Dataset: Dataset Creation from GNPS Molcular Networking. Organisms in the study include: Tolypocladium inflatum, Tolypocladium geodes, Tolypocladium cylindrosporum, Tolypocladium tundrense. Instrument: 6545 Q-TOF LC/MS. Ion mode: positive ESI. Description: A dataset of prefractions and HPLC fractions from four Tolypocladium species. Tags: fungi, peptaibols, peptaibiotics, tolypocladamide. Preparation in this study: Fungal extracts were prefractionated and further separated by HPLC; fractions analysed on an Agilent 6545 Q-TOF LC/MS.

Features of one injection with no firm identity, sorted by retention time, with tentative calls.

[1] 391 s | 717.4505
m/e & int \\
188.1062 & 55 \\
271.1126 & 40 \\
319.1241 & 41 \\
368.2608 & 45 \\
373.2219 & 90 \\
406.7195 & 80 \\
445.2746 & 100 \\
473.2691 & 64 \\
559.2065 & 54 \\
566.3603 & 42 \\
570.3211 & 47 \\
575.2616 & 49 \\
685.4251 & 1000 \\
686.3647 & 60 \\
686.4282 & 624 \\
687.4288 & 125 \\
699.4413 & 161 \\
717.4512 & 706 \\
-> Losses from the precursor: H2O to 699.4413, CH4O to 685.4251.

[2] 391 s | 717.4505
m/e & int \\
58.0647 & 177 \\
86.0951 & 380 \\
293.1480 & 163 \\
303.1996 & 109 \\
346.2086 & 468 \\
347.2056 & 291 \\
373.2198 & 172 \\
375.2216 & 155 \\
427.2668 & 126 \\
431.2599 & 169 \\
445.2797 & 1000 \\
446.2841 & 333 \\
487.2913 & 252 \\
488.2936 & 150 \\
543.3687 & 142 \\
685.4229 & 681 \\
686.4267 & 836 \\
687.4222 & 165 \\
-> Losses from the precursor: CH4O to 685.4229. Low-mass fragments fit 58.0647 C3H8N+. Candidate ion formulas, none certain: C36H65N2O12+ 0.14.

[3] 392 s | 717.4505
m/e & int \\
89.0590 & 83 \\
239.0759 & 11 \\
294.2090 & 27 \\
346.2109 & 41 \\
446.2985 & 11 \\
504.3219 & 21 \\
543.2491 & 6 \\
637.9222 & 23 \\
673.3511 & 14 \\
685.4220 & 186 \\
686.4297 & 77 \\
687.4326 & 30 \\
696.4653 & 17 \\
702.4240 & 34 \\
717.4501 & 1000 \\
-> Losses from the precursor: CH4O to 685.4220. Low-mass fragments fit 89.0590 C4H9O2+.

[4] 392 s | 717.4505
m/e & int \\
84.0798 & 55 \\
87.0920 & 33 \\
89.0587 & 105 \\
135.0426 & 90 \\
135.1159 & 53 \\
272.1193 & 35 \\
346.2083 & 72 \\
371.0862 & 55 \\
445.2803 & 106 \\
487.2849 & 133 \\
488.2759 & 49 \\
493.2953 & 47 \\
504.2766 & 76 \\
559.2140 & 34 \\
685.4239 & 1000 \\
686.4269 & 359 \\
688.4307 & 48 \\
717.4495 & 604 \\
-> Losses from the precursor: CH4O to 685.4239. Low-mass fragments fit 135.1159 C10H15+, 89.0587 C4H9O2+, 84.0798 C5H10N+.

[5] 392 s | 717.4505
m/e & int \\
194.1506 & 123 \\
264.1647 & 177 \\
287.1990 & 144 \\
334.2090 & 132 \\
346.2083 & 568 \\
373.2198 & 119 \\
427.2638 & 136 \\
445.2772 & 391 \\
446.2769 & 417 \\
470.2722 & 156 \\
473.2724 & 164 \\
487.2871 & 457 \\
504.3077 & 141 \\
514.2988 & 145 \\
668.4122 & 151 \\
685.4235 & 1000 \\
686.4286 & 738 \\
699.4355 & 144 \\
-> Losses from the precursor: CH4O to 685.4235.

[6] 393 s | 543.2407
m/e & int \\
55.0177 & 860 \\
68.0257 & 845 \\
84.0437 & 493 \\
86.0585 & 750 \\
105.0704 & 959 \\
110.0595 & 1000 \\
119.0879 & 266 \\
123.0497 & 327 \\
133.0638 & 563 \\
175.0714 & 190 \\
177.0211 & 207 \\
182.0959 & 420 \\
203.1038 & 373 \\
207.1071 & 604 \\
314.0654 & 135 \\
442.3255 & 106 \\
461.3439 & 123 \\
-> Low-mass fragments fit 105.0704 C8H9+, 84.0437 C4H6NO+, 55.0177 C3H3O+.

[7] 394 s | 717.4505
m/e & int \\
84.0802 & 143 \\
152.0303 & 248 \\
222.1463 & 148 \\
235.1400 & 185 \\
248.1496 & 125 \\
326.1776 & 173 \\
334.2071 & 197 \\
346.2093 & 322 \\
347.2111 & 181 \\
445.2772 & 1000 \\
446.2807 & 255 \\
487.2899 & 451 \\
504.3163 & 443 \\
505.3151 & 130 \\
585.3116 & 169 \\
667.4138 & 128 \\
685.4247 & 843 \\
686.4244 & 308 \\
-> Losses from the precursor: CH4O to 685.4247. Low-mass fragments fit 84.0802 C5H10N+.

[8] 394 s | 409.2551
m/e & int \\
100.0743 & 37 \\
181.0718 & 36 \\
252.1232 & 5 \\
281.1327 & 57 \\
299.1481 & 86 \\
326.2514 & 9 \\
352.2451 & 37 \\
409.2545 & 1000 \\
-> Tentative composition C21H38NaO6+.

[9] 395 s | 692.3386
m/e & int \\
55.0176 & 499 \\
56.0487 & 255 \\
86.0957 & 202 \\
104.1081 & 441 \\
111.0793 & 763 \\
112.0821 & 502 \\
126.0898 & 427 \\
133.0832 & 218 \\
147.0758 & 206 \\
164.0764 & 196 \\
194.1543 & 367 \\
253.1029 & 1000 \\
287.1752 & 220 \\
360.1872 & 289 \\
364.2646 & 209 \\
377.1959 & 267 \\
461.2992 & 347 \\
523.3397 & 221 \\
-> Low-mass fragments fit 147.0758 C5H11N2O3+, 86.0957 C5H12N+, 56.0487 C3H6N+, 55.0176 C3H3O+.

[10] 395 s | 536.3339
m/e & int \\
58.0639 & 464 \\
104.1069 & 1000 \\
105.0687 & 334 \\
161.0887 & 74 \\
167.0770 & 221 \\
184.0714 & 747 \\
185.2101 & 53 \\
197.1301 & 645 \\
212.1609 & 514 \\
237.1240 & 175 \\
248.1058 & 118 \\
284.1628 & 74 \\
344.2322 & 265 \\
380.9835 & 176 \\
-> Composition C26H51NO8P+; not identified further. This scan alone may not settle the call.

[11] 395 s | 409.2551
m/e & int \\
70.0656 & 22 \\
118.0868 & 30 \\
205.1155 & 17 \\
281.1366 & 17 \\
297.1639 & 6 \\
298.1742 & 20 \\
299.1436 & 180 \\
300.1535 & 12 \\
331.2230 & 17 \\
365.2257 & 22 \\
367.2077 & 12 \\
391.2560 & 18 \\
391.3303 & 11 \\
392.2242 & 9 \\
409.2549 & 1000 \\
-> Low-mass fragments fit 118.0868 C5H12NO2+, 70.0656 C4H8N+.

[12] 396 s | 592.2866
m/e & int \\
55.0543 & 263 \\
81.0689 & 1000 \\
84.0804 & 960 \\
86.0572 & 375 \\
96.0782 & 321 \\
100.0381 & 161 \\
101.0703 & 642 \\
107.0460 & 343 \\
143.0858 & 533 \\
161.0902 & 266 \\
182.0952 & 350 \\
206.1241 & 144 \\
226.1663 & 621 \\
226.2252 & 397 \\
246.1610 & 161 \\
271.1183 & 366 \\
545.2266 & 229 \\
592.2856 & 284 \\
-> Low-mass fragments fit 143.0858 C11H11+, 101.0703 C4H9N2O+, 84.0804 C5H10N+, 81.0689 C6H9+, 55.0543 C4H7+.

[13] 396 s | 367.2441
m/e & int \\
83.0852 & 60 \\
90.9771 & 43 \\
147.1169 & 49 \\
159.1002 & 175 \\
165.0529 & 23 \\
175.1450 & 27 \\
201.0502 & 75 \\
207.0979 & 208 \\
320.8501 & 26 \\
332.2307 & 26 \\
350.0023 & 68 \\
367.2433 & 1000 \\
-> Low-mass fragments fit 147.1169 C11H15+, 83.0852 C6H11+.

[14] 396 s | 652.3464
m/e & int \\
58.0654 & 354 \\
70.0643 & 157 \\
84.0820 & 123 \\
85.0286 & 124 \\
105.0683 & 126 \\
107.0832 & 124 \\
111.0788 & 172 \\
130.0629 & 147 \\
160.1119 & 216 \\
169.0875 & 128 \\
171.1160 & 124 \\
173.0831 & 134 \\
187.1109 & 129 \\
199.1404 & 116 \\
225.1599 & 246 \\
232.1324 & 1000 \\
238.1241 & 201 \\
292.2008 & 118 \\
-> Low-mass fragments fit 171.1160 C13H15+, 160.1119 C11H14N+, 85.0286 C4H5O2+, 70.0643 C4H8N+, 58.0654 C3H8N+.

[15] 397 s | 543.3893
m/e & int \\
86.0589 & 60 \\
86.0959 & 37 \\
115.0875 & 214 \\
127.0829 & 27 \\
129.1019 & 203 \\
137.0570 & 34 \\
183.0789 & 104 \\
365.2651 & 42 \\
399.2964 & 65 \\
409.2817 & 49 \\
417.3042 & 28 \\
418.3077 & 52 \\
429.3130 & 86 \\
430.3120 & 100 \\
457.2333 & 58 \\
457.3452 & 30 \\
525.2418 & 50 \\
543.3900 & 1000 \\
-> Low-mass fragments fit 86.0959 C5H12N+, 86.0589 C4H8NO+.

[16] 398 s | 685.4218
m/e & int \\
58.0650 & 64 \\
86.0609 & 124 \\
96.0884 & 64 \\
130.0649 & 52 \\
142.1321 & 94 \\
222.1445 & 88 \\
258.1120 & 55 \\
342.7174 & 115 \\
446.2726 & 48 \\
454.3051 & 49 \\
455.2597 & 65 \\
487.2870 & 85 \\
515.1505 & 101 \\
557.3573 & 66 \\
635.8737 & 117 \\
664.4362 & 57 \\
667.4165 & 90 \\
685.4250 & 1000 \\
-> Low-mass fragments fit 130.0649 C9H8N+, 86.0609 C4H8NO+, 58.0650 C3H8N+.

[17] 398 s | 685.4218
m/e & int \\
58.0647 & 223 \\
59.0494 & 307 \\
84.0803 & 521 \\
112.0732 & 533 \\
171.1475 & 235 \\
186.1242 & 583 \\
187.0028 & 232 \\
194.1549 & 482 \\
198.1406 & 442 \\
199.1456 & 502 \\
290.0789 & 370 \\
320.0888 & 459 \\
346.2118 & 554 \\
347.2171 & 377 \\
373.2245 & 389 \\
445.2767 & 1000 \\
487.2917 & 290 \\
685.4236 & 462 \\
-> Low-mass fragments fit 84.0803 C5H10N+, 59.0494 C3H7O+, 58.0647 C3H8N+.

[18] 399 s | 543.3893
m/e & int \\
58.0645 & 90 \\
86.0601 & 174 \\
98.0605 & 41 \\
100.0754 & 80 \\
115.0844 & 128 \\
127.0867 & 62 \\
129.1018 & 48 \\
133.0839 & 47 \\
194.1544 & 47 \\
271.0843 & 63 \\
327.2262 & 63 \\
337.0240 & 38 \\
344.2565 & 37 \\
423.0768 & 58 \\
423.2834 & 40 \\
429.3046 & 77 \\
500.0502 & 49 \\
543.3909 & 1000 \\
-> Low-mass fragments fit 127.0867 C6H11N2O+, 98.0605 C5H8NO+, 86.0601 C4H8NO+, 58.0645 C3H8N+.

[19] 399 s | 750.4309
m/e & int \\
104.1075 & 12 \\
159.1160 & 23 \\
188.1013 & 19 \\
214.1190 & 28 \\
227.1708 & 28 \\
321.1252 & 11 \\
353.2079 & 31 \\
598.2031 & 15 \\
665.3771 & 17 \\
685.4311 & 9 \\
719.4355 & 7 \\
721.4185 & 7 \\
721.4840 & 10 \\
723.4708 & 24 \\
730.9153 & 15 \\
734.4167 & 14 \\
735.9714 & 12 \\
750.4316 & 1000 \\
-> Low-mass fragments fit 159.1160 C12H15+, 104.1075 C5H14NO+.

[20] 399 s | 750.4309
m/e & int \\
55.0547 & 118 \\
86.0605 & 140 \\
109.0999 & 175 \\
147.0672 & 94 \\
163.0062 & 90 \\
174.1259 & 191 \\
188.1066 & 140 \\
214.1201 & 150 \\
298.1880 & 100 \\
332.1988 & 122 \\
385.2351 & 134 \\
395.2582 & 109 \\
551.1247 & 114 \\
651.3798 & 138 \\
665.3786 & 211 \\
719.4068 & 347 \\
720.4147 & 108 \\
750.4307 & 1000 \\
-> Low-mass fragments fit 86.0605 C4H8NO+, 55.0547 C4H7+.

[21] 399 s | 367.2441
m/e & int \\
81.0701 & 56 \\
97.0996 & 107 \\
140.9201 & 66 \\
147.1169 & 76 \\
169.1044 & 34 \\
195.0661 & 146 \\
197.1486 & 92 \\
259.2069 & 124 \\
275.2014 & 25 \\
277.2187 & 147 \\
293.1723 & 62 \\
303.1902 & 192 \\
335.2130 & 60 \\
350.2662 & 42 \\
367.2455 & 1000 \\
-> Low-mass fragments fit 147.1169 C11H15+, 81.0701 C6H9+.

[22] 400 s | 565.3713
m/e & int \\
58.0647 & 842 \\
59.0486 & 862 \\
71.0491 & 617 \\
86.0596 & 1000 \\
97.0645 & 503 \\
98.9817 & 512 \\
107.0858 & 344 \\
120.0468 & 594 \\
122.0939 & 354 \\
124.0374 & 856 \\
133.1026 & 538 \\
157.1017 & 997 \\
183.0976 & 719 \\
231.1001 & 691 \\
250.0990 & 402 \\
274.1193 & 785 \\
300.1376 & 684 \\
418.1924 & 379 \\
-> Low-mass fragments fit 157.1017 C12H13+, 107.0858 C8H11+, 86.0596 C4H8NO+, 59.0486 C3H7O+, 58.0647 C3H8N+.

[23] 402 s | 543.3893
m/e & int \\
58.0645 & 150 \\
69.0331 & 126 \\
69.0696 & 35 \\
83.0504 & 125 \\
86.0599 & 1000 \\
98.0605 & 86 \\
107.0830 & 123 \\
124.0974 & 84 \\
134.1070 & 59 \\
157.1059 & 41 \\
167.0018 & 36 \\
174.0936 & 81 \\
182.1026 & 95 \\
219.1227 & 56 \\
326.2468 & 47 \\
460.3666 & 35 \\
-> Low-mass fragments fit 98.0605 C5H8NO+, 86.0599 C4H8NO+, 58.0645 C3H8N+.

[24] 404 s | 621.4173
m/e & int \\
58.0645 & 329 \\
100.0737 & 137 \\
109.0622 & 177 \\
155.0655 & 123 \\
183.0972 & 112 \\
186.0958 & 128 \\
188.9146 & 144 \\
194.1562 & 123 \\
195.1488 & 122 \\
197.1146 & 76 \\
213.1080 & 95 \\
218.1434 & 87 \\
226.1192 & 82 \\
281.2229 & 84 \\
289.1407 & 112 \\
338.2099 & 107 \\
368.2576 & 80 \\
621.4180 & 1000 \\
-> Composition C30H62NaO11+; not identified further. Another ion of the same compound would help confirm this.

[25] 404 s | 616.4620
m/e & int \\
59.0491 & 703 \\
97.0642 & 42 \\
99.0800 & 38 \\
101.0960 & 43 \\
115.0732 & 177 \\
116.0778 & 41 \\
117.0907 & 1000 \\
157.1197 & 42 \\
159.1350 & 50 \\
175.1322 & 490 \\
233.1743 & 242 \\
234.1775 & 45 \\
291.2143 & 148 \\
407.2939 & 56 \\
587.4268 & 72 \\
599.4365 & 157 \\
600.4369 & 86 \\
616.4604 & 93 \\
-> Likely PPG (10), CC(O)COC(C)COC(C)COC(C)COC(C)COC(C)COC(C)COC(C)COC(C)COC(C)CO or a close isomer (C30H62O11, [M+NH4]+). Likely class: Organooxygen compounds.
Peak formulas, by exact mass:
  616.4604 C30H66NO11+ precursor
  599.4365 C30H63O11+
  233.1743 C12H25O4+
  175.1322 C9H19O3+
  117.0907 C6H13O2+
  101.0960 C6H13O+
  97.0642 C6H9O+
  59.0491 C3H7O+
Chance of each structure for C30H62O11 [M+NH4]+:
  PPG (10), CC(O)COC(C)COC(C)COC(C)COC(C)COC(C)COC(C)COC(C)COC(C)COC(C)CO: 0.45
  CC(O)COC(C)COC(C)COC(C)COC(C)COCC(C)OCC(C)OCC(C)OCC(C)OCC(C)O: 0.10
  something else: 0.45
